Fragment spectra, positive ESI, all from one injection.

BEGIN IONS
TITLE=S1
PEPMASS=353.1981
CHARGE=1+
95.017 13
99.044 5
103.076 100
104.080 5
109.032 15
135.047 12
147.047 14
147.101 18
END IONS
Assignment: By mass alone: 103.076 C5H11O2+, 99.044 C5H7O2+. Tentative formulas, best first: C16H33O6S+, score 0.14. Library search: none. Retention time: 2.6 min.

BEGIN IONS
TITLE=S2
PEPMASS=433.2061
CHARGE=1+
83.050 7 C5H7O+
89.060 5 C4H9O2+
111.044 16 C6H7O2+
127.075 5 C7H11O2+
129.055 5 C6H9O3+
155.070 100
156.073 10
173.081 21 C8H13O4+
217.107 16 C10H17O5+
389.180 8 C18H29O9+ (loss of C2H4O)
433.206 32 C20H33O10+ (precursor)
END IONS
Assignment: [M+H]+ of C20H32O10; best candidate, uncertain: 1,4,7,14,17,20-hexaoxacyclohexacosane-8,13,21,26-tetrone, O=C1CCCCC(=O)OCCOCCOC(=O)CCCCC(=O)OCCOCCO1. Likely class: Carboxylic acids and derivatives. Estimated probability 0.67. Retention time: 2.6 min.
Ranked candidates for C20H32O10 [M+H]+: 1,4,7,14,17,20-hexaoxacyclohexacosane-8,13,21,26-tetrone, O=C1CCCCC(=O)OCCOCCOC(=O)CCCCC(=O)OCCOCCO1, p=67%; not listed, p=33%

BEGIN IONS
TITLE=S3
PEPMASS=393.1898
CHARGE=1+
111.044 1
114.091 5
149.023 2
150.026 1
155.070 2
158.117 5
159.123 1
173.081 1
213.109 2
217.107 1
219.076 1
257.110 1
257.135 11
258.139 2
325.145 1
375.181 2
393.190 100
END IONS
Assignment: Neutral losses: H2O to 375.181. By mass alone: 114.091 C6H12NO+, 111.044 C6H7O2+. No formula scored well. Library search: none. Retention time: 2.6 min.

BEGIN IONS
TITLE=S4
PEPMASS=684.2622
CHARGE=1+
84.046 10
86.098 9
89.061 12
99.044 96 C5H7O2+
105.001 14 C3H5O2S+
111.044 22 C6H7O2+
113.007 8 CH5O6+
129.067 14
130.032 64 C5H8NOS+
144.013 8
152.073 9
155.070 72
156.076 7
158.029 19 C2H8NO7+
173.081 52 C8H13O4+
181.063 8
216.036 8 C4H10NO9+
217.107 42 C10H17O5+
219.068 25
233.062 14
236.098 8
240.069 14 C11H14NO3S+
261.134 15 C12H21O6+
304.090 8 C18H14N3S+
322.094 20 C15H16NO7+
346.131 39 C15H24NO6S+
347.141 8 C21H19N2O3+
374.133 8 C22H20N3OS+
393.139 11 C16H25O11+
452.194 28
453.206 7
555.221 100 C22H39N2O12S+
556.222 27
609.231 42 C25H41N2O13S+ (loss of C2H5NO2)
610.236 18
684.262 33 C27H46N3O15S+ (precursor)
END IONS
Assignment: Tentative composition C27H46N3O15S+. Estimated probability 0.51. Retention time: 2.6 min.
Ranked candidates for C27H45N3O15S [M+H]+: NC(CCC(=O)NC(CSCCC(=O)OCCOCCOCCOCCOC(=O)CCCCC(=O)O)C(=O)NCC(=O)O)C(=O)O (in silico), p=20%; not listed, p=80%

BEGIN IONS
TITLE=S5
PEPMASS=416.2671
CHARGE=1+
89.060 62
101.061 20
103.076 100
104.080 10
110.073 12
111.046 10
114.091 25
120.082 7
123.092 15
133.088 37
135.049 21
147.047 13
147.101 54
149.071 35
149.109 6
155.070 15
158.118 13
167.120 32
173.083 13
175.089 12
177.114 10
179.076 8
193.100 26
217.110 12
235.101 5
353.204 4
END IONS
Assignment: By mass alone: 158.118 C8H16NO2+, 123.092 C7H11N2+, 114.091 C6H12NO+, 103.076 C5H11O2+, 89.060 C4H9O2+. Commonly read as 89.060 (polyethylene glycol unit), though other structures fit. No formula scored well. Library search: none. Retention time: 2.6 min.

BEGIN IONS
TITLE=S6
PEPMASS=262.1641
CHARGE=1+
83.050 18 C5H7O+
101.061 7 C5H9O2+
111.044 35 C6H7O2+
113.061 13
114.091 43 C6H12NO+
121.077 6
123.092 12
127.077 8
129.055 15 C6H9O3+
149.071 23
149.108 4
152.145 9
155.070 100
156.076 22
158.117 29 C8H16NO2+
170.083 17
173.081 67 C8H13O4+ (loss of C4H11NO)
174.087 10
175.089 8
193.100 10
216.072 8
217.107 17 C10H17O5+ (loss of C2H7N)
219.080 9
245.105 6
245.189 7
END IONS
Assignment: Likely formula C12H23NO5 ([M+H]+, ion C12H24NO5+). Estimated probability 0.85. Retention time: 2.6 min.

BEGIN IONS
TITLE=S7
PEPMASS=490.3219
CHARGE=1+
87.044 8 C4H7O2+
89.060 86 C4H9O2+
103.076 100 C5H11O2+
104.079 6
133.086 62 C6H13O3+
134.089 5
147.101 40 C7H15O3+
177.112 18 C8H17O4+
473.294 11 C21H45O11+ (loss of NH3)
END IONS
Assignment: [M+NH4]+ of C21H44O11, probably COCCOCCOCCOCCOCCOCCOCCOCCOCCOCCO. Likely class: Organooxygen compounds. Estimated probability 0.75. Retention time: 2.7 min.
Ranked candidates for C21H44O11 [M+NH4]+: COCCOCCOCCOCCOCCOCCOCCOCCOCCOCCO, p=75%; not listed, p=25%

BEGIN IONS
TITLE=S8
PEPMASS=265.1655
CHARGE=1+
75.100 21
83.050 10 C5H7O+
97.065 9 C6H9O+
100.076 53 C5H10NO+
111.044 96 C6H7O2+
115.075 53 C6H11O2+
129.055 22
143.070 82
155.070 36
161.081 55
173.081 38
187.096 62
192.076 5 C9H10N3O2+ (loss of C4H11N)
199.096 6
217.107 100
218.110 7
248.139 29 C13H18N3O2+ (loss of NH3)
249.132 17
265.165 71 C13H21N4O2+ (precursor)
END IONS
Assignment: Tentative composition C13H21N4O2+. A better scan would help confirm this. Estimated probability 0.74. Retention time: 2.7 min.

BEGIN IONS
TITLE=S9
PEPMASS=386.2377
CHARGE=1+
89.060 53 C4H9O2+
103.076 100 C5H11O2+
104.079 6
107.070 10 C4H11O3+
133.086 37 C6H13O3+
147.101 40 C7H15O3+
177.112 12 C8H17O4+
205.107 4 C9H17O5+
219.076 17
281.113 6
341.216 29 C15H33O8+ (loss of CH3NO)
342.220 6
386.238 11 C16H36NO9+ (precursor)
END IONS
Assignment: Likely formula C16H32O9 ([M+NH4]+, ion C16H36NO9+). Estimated probability 0.90. Retention time: 2.7 min.
Ranked candidates for C16H32O9 [M+NH4]+: COCCOCCOCCOCCOCCOCCOCCOC=O, p=49%; COCCOCCOCCOCCOCCOCCOCCC(=O)O, p=17%; not listed, p=34%

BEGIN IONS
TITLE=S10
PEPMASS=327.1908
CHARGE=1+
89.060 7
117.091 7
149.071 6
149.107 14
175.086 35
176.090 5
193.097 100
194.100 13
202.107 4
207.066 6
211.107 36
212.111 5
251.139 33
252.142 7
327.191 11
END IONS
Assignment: By mass alone: 149.107 C9H13N2+, 89.060 C4H9O2+. Tentative formulas, best first: C16H27N2O5+, score 0.41. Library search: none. Retention time: 2.7 min.

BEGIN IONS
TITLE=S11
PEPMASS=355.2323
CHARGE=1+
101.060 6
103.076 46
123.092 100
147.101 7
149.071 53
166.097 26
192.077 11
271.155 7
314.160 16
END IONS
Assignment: The ion is C16H35O8+. Much of the strong signal is not assigned to this ion. Retention time: 2.7 min.

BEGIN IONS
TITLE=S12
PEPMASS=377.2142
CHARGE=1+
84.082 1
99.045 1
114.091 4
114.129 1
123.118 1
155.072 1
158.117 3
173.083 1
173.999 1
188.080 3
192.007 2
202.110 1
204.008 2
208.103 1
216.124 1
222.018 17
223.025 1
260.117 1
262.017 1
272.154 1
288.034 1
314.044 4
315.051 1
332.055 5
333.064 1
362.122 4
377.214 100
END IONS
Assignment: Tentative composition C16H34NaO8+. This ion alone may not settle the call. Retention time: 2.7 min.

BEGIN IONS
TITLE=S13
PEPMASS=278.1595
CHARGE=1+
89.060 4 C4H9O2+
111.044 10 C6H7O2+
155.070 65
156.073 7
173.081 38 C8H13O4+
217.107 7 C10H17O5+ (loss of C2H7NO)
261.133 100 C12H21O6+ (loss of NH3)
262.136 18
END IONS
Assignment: [M+NH4]+ of C12H20O6; best candidate, uncertain: 1,4,7,10-tetraoxacyclohexadecane-11,16-dione, O=C1CCCCC(=O)OCCOCCOCCO1. Estimated probability 0.61. Retention time: 2.7 min.
Ranked candidates for C12H20O6 [M+NH4]+: 1,4,7,10-tetraoxacyclohexadecane-11,16-dione, O=C1CCCCC(=O)OCCOCCOCCO1, p=61%; not listed, p=39%

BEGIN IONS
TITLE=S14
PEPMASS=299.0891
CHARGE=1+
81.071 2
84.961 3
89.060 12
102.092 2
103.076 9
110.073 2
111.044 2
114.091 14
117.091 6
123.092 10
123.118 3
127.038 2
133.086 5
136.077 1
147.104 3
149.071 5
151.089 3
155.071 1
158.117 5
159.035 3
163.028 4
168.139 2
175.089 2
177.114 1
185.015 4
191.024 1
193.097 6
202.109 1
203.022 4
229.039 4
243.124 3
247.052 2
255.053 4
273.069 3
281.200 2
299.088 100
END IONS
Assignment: Tentative composition C12H20KO6+. This ion alone may not settle the call. Retention time: 2.7 min.

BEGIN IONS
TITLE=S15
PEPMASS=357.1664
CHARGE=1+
89.060 6
103.076 8 C5H11O2+
114.091 6 C6H12NO+
123.092 100 C7H11N2+
124.095 9
149.071 51 C8H9N2O+
150.074 5
158.117 4 C8H16NO2+
166.097 23 C8H12N3O+
192.076 10 C9H10N3O2+
193.097 4 C10H13N2O2+
271.155 7 C15H19N4O+ (loss of C2H2N2O2)
314.160 12 C16H20N5O2+ (loss of HNCO)
END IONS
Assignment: Tentative composition C17H21N6O3+. Estimated probability 0.53. Retention time: 2.7 min.

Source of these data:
Organism or sample type: Homo sapiens
Mass spectrometer: Q Exactive
Preparation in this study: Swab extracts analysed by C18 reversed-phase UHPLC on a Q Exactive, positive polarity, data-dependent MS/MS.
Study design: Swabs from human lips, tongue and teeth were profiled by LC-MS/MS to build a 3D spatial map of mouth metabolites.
Method: C18 RP-UHPLC, Q Exactive, positive mode
Material: mouth swab
Project: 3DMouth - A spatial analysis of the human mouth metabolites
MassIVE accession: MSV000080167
